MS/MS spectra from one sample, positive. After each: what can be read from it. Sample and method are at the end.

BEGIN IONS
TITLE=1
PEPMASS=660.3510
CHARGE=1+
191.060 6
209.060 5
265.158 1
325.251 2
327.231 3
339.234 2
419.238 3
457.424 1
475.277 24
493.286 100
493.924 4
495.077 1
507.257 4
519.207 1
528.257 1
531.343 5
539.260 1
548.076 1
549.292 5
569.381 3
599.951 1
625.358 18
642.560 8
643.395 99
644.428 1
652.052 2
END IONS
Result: The ion is C39H50NO8+. This scan alone may not settle the call. Some main peaks are unassigned, so the spectrum may be mixed. Retention 12.2 min.

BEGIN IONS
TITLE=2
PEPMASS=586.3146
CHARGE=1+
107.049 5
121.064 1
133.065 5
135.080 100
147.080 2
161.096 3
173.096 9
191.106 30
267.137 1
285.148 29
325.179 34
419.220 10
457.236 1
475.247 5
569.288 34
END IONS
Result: Tentatively CC(C)(c1ccc(O)cc1)c1ccc(OCC(O)COc2ccc(C(C)(C)c3ccc(OCC4CO4)cc3)cc2)cc1 or a related isomer (C36H40O6, [M+NH4]+). (p = 0.50). Retention 12.3 min.
Structure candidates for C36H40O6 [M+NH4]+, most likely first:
CC(C)(c1ccc(O)cc1)c1ccc(OCC(O)COc2ccc(C(C)(C)c3ccc(OCC4CO4)cc3)cc2)cc1: 0.22
CC1(C)c2ccc(cc2)OCC(O)COc2ccc(cc2)C(C)(C)c2ccc(cc2)OCC(O)COc2ccc1cc2: 0.22
not listed: 0.56
Fragment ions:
107.049 = C7H7O+
133.065 = C9H9O+
135.080 = C9H11O+
173.096 = C12H13O+
191.106 = C12H15O2+
285.148 = C18H21O3+
325.179 = C21H25O3+
419.220 = C27H31O4+
475.247 = C30H35O5+
569.288 = C36H41O6+ (NH3 lost)

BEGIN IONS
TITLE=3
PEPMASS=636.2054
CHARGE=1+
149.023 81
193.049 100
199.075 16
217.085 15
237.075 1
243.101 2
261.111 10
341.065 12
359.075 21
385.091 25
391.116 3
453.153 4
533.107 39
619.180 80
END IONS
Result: Likely formula C33H30O12 ([M+NH4]+, ion C33H34NO12+). (p = 0.87). Retention 12.4 min.
Fragment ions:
149.023 = C8H5O3+
193.049 = C10H9O4+
199.075 = C13H11O2+
217.085 = C13H13O3+
261.111 = C15H17O4+
341.065 = C18H13O7+
359.075 = C18H15O8+
385.091 = C20H17O8+
533.107 = C28H21O11+
619.180 = C33H31O12+ (NH3 lost)

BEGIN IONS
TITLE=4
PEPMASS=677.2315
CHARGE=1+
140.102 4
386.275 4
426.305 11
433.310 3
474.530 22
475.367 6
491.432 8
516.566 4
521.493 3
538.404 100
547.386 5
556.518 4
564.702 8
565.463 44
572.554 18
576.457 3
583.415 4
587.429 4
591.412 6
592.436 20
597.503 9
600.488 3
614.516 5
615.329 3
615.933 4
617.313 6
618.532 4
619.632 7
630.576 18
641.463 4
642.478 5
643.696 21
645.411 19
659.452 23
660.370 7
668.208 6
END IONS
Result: Ion formula probably C35H37N2O12+. Another ion of the same compound would help confirm this. Some main peaks are unassigned, so the spectrum may be mixed. Retention 12.4 min.

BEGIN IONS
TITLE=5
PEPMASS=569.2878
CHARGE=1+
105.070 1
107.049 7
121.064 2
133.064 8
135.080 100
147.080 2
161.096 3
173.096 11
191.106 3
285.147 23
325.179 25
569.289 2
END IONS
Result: Tentatively CC(C)(c1ccc(O)cc1)c1ccc(OCC(O)COc2ccc(C(C)(C)c3ccc(OCC4CO4)cc3)cc2)cc1 or a related isomer (C36H40O6, [M+H]+). (p = 0.51). Retention 12.4 min.
Structure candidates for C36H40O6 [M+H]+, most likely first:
CC1(C)c2ccc(cc2)OCC(O)COc2ccc(cc2)C(C)(C)c2ccc(cc2)OCC(O)COc2ccc1cc2: 0.30
CC(C)(c1ccc(O)cc1)c1ccc(OCC(O)COc2ccc(C(C)(C)c3ccc(OCC4CO4)cc3)cc2)cc1: 0.25
not listed: 0.45
Fragment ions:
107.049 = C7H7O+
133.064 = C9H9O+
135.080 = C9H11O+
173.096 = C12H13O+
285.147 = C18H21O3+
325.179 = C21H25O3+
569.289 = C36H41O6+ precursor

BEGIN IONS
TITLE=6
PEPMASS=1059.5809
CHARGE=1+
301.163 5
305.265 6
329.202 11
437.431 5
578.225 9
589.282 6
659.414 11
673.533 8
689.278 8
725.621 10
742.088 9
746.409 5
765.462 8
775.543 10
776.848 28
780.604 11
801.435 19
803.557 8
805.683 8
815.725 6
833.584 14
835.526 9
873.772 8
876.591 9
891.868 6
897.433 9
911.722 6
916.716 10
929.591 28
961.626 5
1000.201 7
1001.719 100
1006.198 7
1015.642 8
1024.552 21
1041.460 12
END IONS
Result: Ion formula probably C52H87N2O20+. Another ion of the same compound would help confirm this. Retention 12.5 min.

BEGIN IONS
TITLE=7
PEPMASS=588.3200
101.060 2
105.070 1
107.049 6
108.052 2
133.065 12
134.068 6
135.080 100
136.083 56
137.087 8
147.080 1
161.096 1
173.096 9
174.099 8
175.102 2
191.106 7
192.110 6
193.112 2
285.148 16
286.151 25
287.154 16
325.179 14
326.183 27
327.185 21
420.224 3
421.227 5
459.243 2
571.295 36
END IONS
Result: Ion formula probably C36H44NO6+. What was isolated is the M+2 isotope of that ion. Retention 12.7 min.

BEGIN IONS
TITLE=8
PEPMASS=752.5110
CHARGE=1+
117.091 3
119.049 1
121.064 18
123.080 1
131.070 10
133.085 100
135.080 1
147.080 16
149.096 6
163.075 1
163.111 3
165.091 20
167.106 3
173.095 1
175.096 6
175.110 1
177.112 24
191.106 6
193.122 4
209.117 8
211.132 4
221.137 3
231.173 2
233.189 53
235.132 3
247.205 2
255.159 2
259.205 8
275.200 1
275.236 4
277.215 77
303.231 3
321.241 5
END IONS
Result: Tentatively CC(C)(C)CC(C)(C)c1ccc(OCCOCCOCCOCCOCCOCCOCCOCCOCCOCCOCCOCCO)cc1 or a related isomer (C38H70O13, [M+NH4]+). (p = 0.51). Retention 12.7 min.
Structure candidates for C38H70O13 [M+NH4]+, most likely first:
CC(C)(C)CC(C)(C)c1ccc(OCCOCCOCCOCCOCCOCCOCCOCCOCCOCCOCCOCCO)cc1: 0.32
CCCCCCCCc1ccc(OCCOCCOCCOCCOCCOCCOCCOCCOCCOCCOCCOCCO)cc1: 0.17
not listed: 0.51
Fragment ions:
121.064 = C8H9O+
131.070 = C6H11O3+
133.085 = C6H13O3+
147.080 = C10H11O+
149.096 = C10H13O+
165.091 = C10H13O2+
175.096 = C8H15O4+
177.112 = C8H17O4+
191.106 = C12H15O2+
209.117 = C12H17O3+
233.189 = C16H25O+
259.205 = C18H27O+
275.236 = C19H31O+
277.215 = C18H29O2+
321.241 = C20H33O3+

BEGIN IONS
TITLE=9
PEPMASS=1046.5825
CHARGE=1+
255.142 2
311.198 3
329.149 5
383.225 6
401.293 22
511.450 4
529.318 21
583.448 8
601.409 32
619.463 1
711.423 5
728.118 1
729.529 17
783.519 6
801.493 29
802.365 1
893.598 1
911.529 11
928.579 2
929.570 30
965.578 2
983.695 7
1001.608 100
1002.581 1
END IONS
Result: Ion formula probably C52H88NO20+. This scan alone may not settle the call. Retention 12.8 min.

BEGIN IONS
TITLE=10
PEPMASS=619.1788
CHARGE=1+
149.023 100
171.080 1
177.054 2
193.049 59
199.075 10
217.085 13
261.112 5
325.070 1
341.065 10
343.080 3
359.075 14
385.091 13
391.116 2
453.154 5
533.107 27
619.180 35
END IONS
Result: Ion formula probably C33H31O12+. Another ion of the same compound would help confirm this. (p = 0.62). Retention 12.9 min.
Fragment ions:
149.023 = C8H5O3+
193.049 = C10H9O4+
199.075 = C13H11O2+
217.085 = C13H13O3+
261.112 = C15H17O4+
341.065 = C18H13O7+
359.075 = C18H15O8+
385.091 = C20H17O8+
453.154 = C25H25O8+
533.107 = C28H21O11+ (C5H10O lost)
619.180 = C33H31O12+ precursor

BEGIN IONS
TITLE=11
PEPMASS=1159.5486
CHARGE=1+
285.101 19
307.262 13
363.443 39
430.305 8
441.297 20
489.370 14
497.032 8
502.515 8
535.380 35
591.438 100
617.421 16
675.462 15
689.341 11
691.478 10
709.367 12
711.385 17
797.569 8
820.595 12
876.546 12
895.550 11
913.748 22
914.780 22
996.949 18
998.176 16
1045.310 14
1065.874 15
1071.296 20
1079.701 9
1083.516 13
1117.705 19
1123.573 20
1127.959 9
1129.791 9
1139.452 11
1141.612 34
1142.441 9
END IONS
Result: Ion formula probably C72H80NaO12+. Another ion of the same compound would help confirm this. Retention 13.0 min.

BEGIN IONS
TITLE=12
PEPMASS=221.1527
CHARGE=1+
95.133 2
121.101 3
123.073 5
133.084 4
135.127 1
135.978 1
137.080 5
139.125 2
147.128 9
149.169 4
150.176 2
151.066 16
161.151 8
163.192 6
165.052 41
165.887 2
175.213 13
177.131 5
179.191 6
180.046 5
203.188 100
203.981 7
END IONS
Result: The ion is C14H21O2+. This scan alone may not settle the call. Some main peaks are unassigned, so the spectrum may be mixed. Retention 13.1 min.

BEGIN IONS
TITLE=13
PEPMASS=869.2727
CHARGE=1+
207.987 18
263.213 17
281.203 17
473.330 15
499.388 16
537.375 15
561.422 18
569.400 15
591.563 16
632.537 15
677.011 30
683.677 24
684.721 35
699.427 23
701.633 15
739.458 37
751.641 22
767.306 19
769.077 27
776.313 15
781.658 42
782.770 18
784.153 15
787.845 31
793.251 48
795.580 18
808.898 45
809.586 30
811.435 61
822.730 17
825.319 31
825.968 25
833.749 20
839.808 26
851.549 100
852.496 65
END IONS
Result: Ion formula probably C45H45N2O16+. Another ion of the same compound would help confirm this. Some main peaks are unassigned, so the spectrum may be mixed. Retention 13.3 min.

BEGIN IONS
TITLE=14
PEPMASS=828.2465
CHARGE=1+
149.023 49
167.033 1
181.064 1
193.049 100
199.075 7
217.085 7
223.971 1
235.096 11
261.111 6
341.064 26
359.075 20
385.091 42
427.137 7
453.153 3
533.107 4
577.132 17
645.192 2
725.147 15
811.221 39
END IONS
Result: Likely formula C43H38O16 ([M+NH4]+, ion C43H42NO16+). (p = 0.82). Retention 13.4 min.
Fragment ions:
149.023 = C8H5O3+
193.049 = C10H9O4+
199.075 = C13H11O2+
217.085 = C13H13O3+
235.096 = C13H15O4+
261.111 = C15H17O4+
341.064 = C18H13O7+
359.075 = C18H15O8+
385.091 = C20H17O8+
427.137 = C23H23O8+
533.107 = C28H21O11+
577.132 = C30H25O12+
725.147 = C38H29O15+
811.221 = C43H39O16+ (NH3 lost)

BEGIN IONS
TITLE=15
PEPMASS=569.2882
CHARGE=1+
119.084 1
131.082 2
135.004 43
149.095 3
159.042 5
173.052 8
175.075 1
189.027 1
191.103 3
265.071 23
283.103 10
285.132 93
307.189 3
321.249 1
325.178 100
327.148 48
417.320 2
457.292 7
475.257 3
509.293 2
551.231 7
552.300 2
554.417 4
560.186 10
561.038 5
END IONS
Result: Tentatively CC(C)(c1ccc(O)cc1)c1ccc(OCC(O)COc2ccc(C(C)(C)c3ccc(OCC4CO4)cc3)cc2)cc1 or a related isomer (C36H40O6, [M+H]+). This scan alone may not settle the call. (p = 0.50). Retention 13.4 min.
Structure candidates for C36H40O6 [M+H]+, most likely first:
CC1(C)c2ccc(cc2)OCC(O)COc2ccc(cc2)C(C)(C)c2ccc(cc2)OCC(O)COc2ccc1cc2: 0.22
CC(C)(c1ccc(O)cc1)c1ccc(OCC(O)COc2ccc(C(C)(C)c3ccc(OCC4CO4)cc3)cc2)cc1: 0.18
not listed: 0.60
Fragment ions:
265.071 = C13H13O6+
285.132 = C14H21O6+
325.178 = C21H25O3+

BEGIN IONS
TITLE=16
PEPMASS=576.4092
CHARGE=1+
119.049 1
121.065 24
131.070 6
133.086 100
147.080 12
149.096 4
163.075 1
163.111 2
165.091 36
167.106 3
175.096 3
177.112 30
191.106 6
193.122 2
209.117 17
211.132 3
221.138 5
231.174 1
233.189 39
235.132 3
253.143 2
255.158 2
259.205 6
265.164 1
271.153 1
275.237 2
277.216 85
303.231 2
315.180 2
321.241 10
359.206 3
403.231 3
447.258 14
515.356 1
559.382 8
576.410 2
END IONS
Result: Tentatively Anapoe-X-114, CC(C)(C)CC(C)(C)c1ccc(OCCOCCOCCOCCOCCOCCOCCOCCO)cc1 or a related isomer (C30H54O9, [M+NH4]+). Class: Benzene and substituted derivatives. (p = 0.52). Retention 13.5 min.
Structure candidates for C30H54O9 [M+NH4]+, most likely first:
Anapoe-X-114, CC(C)(C)CC(C)(C)c1ccc(OCCOCCOCCOCCOCCOCCOCCOCCO)cc1: 0.36
not listed: 0.64
Fragment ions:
121.065 = C8H9O+
131.070 = C6H11O3+
133.086 = C6H13O3+
147.080 = C10H11O+
149.096 = C10H13O+
165.091 = C10H13O2+
177.112 = C8H17O4+
191.106 = C12H15O2+
209.117 = C12H17O3+
221.138 = C10H21O5+
233.189 = C16H25O+
259.205 = C18H27O+
277.216 = C18H29O2+
447.258 = C22H39O9+
559.382 = C30H55O9+ (NH3 lost)
576.410 = C30H58NO9+ precursor

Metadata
Sample origin: Homo sapiens
Mass spectrometer: LTQ Orbitrap Velos
This injection: method: lipidomics LC-MS/MS, HSST3 column, positive mode; time: 0 h; material: primary lung fibroblasts; treatment: icMERS-CoV infection
Title: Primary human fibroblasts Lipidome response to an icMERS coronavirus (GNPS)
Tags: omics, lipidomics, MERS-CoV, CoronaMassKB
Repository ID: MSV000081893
